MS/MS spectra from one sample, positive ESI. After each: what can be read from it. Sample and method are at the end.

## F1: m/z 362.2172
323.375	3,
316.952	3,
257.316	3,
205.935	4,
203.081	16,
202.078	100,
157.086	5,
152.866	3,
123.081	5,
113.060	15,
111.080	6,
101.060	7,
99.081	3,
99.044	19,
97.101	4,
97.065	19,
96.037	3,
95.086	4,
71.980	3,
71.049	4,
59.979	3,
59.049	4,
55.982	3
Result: The ion is C17H32NO7+. This ion alone may not settle the call. Much of the strong signal is not assigned to this ion. tR 670 s.

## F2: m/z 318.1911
315.345	4,
302.283	3,
301.165	5 <C15H25O6+ (loss of NH3)>,
296.696	3,
293.888	3,
292.182	3,
283.154	4 <C15H23O5+ (loss of H2O + NH3)>,
225.112	6 <C12H17O4+ (loss of C3H11NO2)>,
208.961	3,
203.081	19,
202.078	100,
183.102	8 <C10H15O3+>,
169.086	13 <C9H13O3+>,
157.086	11 <C8H13O3+>,
155.107	5 <C9H15O2+>,
137.096	7 <C9H13O+>,
127.076	4,
123.080	7 <C8H11O+>,
115.075	14 <C6H11O2+>,
113.060	15 <C6H9O2+>,
111.080	7 <C7H11O+>,
111.044	6 <C6H7O2+>,
109.101	9 <C8H13+>,
109.065	9 <C7H9O+>,
101.060	20 <C5H9O2+>,
99.080	4,
99.044	23 <C5H7O2+>,
97.065	25 <C6H9O+>,
95.085	12 <C7H11+>,
81.070	4,
69.070	6 <C5H9+>,
67.054	4,
57.034	4
Result: Ion formula probably C15H28NO6+. The call may need more than this one scan. tR 670 s.

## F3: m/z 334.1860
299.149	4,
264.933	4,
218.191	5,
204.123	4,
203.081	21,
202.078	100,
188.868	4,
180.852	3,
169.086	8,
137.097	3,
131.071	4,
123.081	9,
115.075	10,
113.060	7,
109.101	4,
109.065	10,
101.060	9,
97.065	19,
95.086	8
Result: Ion formula probably C15H28NO7+. This ion alone may not settle the call. Much of the strong signal is not assigned to this ion. tR 670 s.

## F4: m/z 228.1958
228.196	57 <precursor>,
211.169	24 <C13H23O2+ (loss of NH3)>,
210.184	4 <C13H24NO+ (loss of H2O)>,
203.081	15,
202.078	100,
193.159	55 <C13H21O+ (loss of H2O + NH3)>,
175.148	81 <C13H19+ (loss of 2 H2O + NH3)>,
151.148	14 <C11H19+ (loss of C2H7NO2)>,
151.112	4,
149.133	12 <C11H17+ (loss of C2H9NO2)>,
147.117	11 <C11H15+ (loss of C2H11NO2)>,
141.092	4,
137.096	15,
135.117	8 <C10H15+ (loss of C3H11NO2)>,
133.101	15 <C10H13+ (loss of C3H13NO2)>,
129.091	9 <C7H13O2+ (loss of C6H13N)>,
123.117	7 <C9H15+>,
123.081	6 <C8H11O+>,
121.101	6 <C9H13+>,
119.086	13 <C9H11+>,
111.117	6 <C8H15+>,
111.080	9 <C7H11O+>,
109.101	69 <C8H13+>,
107.085	6 <C8H11+>,
105.070	4,
101.060	4,
99.081	7 <C6H11O+>,
97.101	33 <C7H13+>,
97.065	11 <C6H9O+>,
95.086	89 <C7H11+>,
93.070	9 <C7H9+>,
83.085	53 <C6H11+>,
81.070	33 <C6H9+>,
69.070	17 <C5H9+>,
67.054	19 <C5H7+>,
55.054	5 <C4H7+>
Result: The ion is C13H26NO2+. tR 671 s.

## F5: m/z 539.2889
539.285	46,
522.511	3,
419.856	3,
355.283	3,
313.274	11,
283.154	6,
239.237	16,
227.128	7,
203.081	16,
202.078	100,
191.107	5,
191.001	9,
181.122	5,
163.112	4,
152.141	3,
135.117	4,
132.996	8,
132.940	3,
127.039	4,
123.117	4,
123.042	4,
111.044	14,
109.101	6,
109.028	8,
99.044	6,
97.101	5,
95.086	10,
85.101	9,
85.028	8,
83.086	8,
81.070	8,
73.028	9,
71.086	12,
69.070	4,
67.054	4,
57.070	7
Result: By mass alone: 111.044 C6H7O2+, 109.101 C8H13+, 109.028 C6H5O2+, 99.044 C5H7O2+, 97.101 C7H13+, 95.086 C7H11+, 85.101 C6H13+, 85.028 C4H5O2+, 83.086 C6H11+, 81.070 C6H9+, 73.028 C3H5O2+, 71.086 C5H11+, 57.070 C4H9+. Formula candidates: C25H47O10S+ (94% of fragment height). tR 671 s.

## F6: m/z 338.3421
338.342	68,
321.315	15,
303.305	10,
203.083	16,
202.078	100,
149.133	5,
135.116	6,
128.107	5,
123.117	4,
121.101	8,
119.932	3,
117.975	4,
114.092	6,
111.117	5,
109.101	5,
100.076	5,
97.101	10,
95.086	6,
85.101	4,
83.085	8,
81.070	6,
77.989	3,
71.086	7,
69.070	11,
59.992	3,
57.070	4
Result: The ion is C22H44NO+. tR 672 s.

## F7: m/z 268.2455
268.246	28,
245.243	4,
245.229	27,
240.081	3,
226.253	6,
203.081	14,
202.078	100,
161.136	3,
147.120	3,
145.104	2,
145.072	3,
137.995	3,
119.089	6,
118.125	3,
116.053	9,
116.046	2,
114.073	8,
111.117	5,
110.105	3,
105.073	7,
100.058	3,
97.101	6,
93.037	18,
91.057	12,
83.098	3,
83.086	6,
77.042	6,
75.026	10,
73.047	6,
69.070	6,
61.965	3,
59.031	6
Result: Unknown. tR 672 s.

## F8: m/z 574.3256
508.206	2,
331.284	23 <C19H39O4+>,
313.274	100 <C19H37O3+>,
257.247	2,
239.237	35 <C16H31O+>,
221.227	3,
203.081	9,
202.078	56,
191.001	3,
137.133	2,
123.117	6 <C9H15+>,
111.117	2,
109.101	10 <C8H13+>,
97.065	3,
95.085	13 <C7H11+>,
85.101	6 <C6H13+>,
83.086	8 <C6H11+>,
81.070	6 <C6H9+>,
71.085	11 <C5H11+>,
69.070	3,
67.054	2
Result: Tentatively the lipid SQMG 16:0 (C25H48O11S, [M+NH4]+). tR 674 s.

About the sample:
Listed for the study as a whole: Synechococcus, environmental samples
Instrument: Orbitrap Exploris 480
Material: algal extract only
Method: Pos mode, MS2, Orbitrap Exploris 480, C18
Title: DOM Interlab Ring Trial LCMS - Lab 26
